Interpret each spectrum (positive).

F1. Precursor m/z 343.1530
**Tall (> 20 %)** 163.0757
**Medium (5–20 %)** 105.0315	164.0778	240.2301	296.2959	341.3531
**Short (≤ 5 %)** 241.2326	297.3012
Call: Tentatively Di(propylene glycol) dibenzoate, CC(COCC(C)OC(=O)c1ccccc1)OC(=O)c1ccccc1 (C20H22O5, [M+H]+). This scan alone may not settle the call. Confidence 0.53. Retention 6.1 min.
Chance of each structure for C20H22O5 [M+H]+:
- Di(propylene glycol) dibenzoate, CC(COCC(C)OC(=O)c1ccccc1)OC(=O)c1ccccc1 53%
- 2-(2-benzoyloxypropoxy)propyl benzoate, CC(COC(=O)c1ccccc1)OCC(C)OC(=O)c1ccccc1 4%
- not listed 43%
Fragment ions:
- m/z 163.0757 C10H11O2+

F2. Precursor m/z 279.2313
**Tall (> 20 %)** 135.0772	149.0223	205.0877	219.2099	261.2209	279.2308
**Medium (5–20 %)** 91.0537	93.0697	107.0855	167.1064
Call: Ion formula C18H31O2+; adduct and structure open. Retention 6.3 min.

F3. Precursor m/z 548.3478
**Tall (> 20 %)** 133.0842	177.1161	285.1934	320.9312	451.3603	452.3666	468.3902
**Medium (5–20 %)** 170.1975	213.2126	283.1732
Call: Ion formula probably C24H54NO10S+. This scan alone may not settle the call. Retention 6.1 min.

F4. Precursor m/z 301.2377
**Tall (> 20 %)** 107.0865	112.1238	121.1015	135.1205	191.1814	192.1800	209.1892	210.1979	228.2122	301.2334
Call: No confident match or formula. Retention 6.1 min.

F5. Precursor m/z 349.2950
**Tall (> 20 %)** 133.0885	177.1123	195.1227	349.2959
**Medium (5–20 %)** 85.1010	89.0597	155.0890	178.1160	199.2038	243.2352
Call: C19H41O5+; most likely C19H40O5 as [M+H]+. No structure assigned. This scan alone may not settle the call. Confidence 0.87. Retention 6.3 min.
Chance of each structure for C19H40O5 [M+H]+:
- 2-[2-[2-(2-undecoxyethoxy)ethoxy]ethoxy]ethanol, CCCCCCCCCCCOCCOCCOCCOCCO 30%
- 2-[2-[2-[2-(3-methyldecoxy)ethoxy]ethoxy]ethoxy]ethanol, CCCCCCCC(C)CCOCCOCCOCCOCCO 6%
- 2-[2-[2-[2-(2-methyldecoxy)ethoxy]ethoxy]ethoxy]ethanol, CCCCCCCCC(C)COCCOCCOCCOCCO 5%
- 2-[2-[2-[2-(2-ethylnonoxy)ethoxy]ethoxy]ethoxy]ethanol, CCCCCCCC(CC)COCCOCCOCCOCCO 3%
- not listed 56%
Fragment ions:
- m/z 85.1010 C6H13+
- m/z 195.1227 C8H19O5+
- m/z 199.2038 C13H27O+
- m/z 349.2959 precursor

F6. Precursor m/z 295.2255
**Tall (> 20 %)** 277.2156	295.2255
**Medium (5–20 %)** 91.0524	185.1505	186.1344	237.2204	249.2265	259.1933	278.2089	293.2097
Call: Ion formula C18H31O3+; adduct and structure open. Confidence 0.98. Retention 6.2 min.
Fragment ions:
- m/z 237.2204 C16H29O+
- m/z 277.2156 C18H29O2+
- m/z 295.2255 precursor

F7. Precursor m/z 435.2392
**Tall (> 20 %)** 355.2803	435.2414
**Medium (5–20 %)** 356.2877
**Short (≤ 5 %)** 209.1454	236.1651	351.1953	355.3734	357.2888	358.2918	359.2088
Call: Tentatively 2-[2-(2-tridecoxyethoxy)ethoxy]ethyl hydrogen sulfate, CCCCCCCCCCCCCOCCOCCOCCOS(=O)(=O)O or a related isomer (C19H40O7S, [M+Na]+). Likely class: Organic sulfuric acids and derivatives. Another ion of the same compound would help confirm this. Confidence 0.53. Retention 6.2 min.
Fragment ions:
- m/z 355.2803 C19H40NaO4+
- m/z 435.2414 precursor

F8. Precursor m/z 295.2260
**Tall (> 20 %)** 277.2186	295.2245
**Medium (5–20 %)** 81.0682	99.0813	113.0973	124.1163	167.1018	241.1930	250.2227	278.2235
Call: Ion formula C18H31O3+; adduct and structure open. This scan alone may not settle the call. Retention 6.1 min.

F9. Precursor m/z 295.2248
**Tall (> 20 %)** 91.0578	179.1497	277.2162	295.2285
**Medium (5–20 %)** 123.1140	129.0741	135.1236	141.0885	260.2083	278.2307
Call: Ion formula C18H31O3+; adduct and structure open. This scan alone may not settle the call. Retention 6.1 min.

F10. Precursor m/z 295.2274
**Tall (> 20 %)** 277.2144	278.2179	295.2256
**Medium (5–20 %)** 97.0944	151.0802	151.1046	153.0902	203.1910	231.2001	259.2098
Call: C18H31O3+; most likely C18H30O3 as [M+H]+. No structure assigned. This scan alone may not settle the call. Confidence 0.84. Retention 6.2 min.
Chance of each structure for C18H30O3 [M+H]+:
- 8-(5-hexylfuran-2-yl)octanoic acid, CCCCCCc1ccc(CCCCCCCC(=O)O)o1 6%
- not listed 94%
Fragment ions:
- m/z 153.0902 C9H13O2+
- m/z 277.2144 C18H29O2+
- m/z 295.2256 precursor

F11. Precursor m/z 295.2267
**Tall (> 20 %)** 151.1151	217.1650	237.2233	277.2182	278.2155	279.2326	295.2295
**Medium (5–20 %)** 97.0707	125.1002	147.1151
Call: Ion formula C18H31O3+; adduct and structure open. Retention 6.2 min.

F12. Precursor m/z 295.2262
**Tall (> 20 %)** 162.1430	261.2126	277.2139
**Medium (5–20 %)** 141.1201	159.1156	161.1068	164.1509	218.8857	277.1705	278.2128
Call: C18H31O3+; most likely C18H30O3 as [M+H]+. No structure assigned. Much of the strong signal is not assigned to this ion. Retention 6.3 min.

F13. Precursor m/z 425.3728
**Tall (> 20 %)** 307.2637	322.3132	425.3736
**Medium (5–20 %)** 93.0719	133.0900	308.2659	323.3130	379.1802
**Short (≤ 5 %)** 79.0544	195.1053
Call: Ion formula C25H49N2O3+; adduct and structure open. This scan alone may not settle the call. Retention 6.1 min.

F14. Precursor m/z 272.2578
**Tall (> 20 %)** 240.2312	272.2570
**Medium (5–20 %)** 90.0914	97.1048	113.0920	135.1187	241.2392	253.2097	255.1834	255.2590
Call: C16H34NO2+; most likely C16H33NO2 as [M+H]+. No structure assigned. This scan alone may not settle the call. Confidence 0.71. Retention 6.2 min.
Fragment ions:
- m/z 90.0914 C4H12NO+
- m/z 240.2312 C15H30NO+
- m/z 272.2570 precursor

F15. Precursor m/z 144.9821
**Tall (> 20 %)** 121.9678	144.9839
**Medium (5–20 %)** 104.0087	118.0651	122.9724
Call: Ion formula probably C5H2N2NaS+. This scan alone may not settle the call. Much of the strong signal is not assigned to this ion. Retention 6.2 min.

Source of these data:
Species: Homo sapiens
Mass spectrometer: maXis
Study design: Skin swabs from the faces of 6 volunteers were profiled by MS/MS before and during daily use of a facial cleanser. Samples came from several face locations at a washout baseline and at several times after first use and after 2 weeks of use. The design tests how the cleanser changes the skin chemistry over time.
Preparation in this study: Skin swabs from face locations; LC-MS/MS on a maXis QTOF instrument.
Run details: treatment: Colgate facial cleanser; material: facial skin swab; time: day 14, 0 hours after use
Dataset: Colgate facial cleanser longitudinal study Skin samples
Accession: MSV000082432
